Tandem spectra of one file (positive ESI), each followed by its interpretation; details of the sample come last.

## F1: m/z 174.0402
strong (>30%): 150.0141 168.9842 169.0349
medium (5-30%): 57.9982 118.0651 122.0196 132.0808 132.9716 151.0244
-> No confident formula. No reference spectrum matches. tR 2.9 min.

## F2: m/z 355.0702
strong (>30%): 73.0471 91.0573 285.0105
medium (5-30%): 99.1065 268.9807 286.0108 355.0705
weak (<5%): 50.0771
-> Reads as siloxane background ion. Estimated probability 0.95. tR 5.6 min.

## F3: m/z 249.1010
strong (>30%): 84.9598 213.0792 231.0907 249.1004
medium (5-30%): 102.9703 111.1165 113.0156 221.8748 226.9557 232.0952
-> Neutral losses: H2O to 231.0907, 2 H2O to 213.0792. Low-mass fragments fit 111.1165 C8H15+. No confident formula. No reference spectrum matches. tR 2.2 min.

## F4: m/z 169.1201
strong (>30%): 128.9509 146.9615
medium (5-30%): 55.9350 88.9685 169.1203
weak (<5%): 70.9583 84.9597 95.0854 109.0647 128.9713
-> Reads as inorganic or metal-containing ion. Estimated probability 0.80. tR 2.2 min.

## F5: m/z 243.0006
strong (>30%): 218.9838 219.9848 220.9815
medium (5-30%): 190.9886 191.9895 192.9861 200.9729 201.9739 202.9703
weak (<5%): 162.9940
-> Reads as inorganic or metal-containing ion. Estimated probability 0.80. tR 0.2 min.

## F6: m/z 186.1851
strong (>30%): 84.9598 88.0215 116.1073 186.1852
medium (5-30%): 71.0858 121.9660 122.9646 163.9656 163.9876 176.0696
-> Ion formula probably C11H24NO+. Another ion of the same compound would help confirm this. tR 6.8 min.

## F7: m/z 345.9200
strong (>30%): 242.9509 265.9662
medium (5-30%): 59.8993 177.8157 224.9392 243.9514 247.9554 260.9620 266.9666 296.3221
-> Reads as inorganic or metal-containing ion. Estimated probability 0.65. tR 0.3 min.

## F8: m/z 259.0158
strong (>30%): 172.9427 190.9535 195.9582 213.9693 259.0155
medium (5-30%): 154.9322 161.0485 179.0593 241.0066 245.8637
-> Reads as inorganic or metal-containing ion. Estimated probability 0.65. tR 0.4 min.

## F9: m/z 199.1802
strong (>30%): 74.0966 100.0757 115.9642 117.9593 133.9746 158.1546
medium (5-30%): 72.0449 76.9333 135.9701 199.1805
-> Ion formula probably C11H23N2O+. tR 10.5 min.

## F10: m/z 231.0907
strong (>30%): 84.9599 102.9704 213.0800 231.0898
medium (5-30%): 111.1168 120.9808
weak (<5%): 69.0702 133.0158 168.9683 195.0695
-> Likely calcium adduct ion: CaC9H19O4+. Estimated probability 0.54. tR 2.2 min.

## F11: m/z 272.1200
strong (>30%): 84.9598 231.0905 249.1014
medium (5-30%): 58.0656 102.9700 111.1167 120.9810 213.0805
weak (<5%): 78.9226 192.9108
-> Low-mass fragments fit 58.0656 C3H8N+. No confident formula. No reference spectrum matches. tR 2.3 min.

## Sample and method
Source given for the study: C57BL/6N
MS platform: Q Exactive
Study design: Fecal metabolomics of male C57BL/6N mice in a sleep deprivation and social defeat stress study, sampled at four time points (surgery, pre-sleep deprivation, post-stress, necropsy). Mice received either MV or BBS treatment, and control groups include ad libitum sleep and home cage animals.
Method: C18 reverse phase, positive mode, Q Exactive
Time: surgery
Latitude and longitude as deposited: 42.06 N, 87.67 W
Extract: methanol-water (1:1)
Material: drinking water
Title: ONR Primary - Stool
